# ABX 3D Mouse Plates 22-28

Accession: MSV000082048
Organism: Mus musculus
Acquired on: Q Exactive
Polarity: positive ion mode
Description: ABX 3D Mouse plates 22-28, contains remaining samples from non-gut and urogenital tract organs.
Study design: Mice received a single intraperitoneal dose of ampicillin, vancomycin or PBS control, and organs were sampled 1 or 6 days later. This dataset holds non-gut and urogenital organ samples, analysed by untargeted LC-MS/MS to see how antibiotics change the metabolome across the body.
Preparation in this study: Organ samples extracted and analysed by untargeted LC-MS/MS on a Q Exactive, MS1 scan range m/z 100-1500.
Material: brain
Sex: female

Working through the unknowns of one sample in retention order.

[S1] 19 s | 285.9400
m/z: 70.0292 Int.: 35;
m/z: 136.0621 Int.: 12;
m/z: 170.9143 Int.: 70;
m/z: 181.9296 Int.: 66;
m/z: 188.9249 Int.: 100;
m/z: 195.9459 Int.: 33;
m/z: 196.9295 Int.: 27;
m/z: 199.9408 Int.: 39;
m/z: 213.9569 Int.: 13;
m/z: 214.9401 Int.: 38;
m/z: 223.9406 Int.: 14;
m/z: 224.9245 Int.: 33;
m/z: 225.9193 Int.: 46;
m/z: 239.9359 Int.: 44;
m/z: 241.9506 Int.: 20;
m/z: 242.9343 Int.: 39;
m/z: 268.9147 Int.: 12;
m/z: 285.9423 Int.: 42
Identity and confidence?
Reads as inorganic or metal-containing ion. Estimated probability 0.65.

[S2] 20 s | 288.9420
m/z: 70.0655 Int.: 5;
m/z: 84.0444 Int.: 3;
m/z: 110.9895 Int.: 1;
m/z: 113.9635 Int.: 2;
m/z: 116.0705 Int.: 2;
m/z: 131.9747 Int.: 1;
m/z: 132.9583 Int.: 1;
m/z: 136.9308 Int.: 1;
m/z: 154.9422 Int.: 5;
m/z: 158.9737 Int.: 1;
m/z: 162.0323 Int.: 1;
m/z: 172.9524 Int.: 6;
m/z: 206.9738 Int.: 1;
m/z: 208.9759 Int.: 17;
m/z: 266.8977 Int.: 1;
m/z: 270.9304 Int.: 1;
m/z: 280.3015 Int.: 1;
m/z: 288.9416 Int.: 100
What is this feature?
Reads as inorganic or metal-containing ion. Estimated probability 0.65.

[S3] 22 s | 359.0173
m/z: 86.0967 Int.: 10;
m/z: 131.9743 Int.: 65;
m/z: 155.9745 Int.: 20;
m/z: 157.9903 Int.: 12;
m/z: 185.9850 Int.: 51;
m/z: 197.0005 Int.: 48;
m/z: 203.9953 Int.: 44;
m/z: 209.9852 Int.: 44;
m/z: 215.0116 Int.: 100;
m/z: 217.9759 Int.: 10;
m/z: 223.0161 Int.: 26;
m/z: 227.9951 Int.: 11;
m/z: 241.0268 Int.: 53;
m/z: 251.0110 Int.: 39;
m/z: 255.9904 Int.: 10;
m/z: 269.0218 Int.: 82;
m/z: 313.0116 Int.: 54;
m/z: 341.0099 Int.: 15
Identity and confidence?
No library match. Ranked ion formulas (unconfirmed): C12H14Cl2N2NaO5+, score 0.25. Neutral losses: CH2O2 to 313.0116.
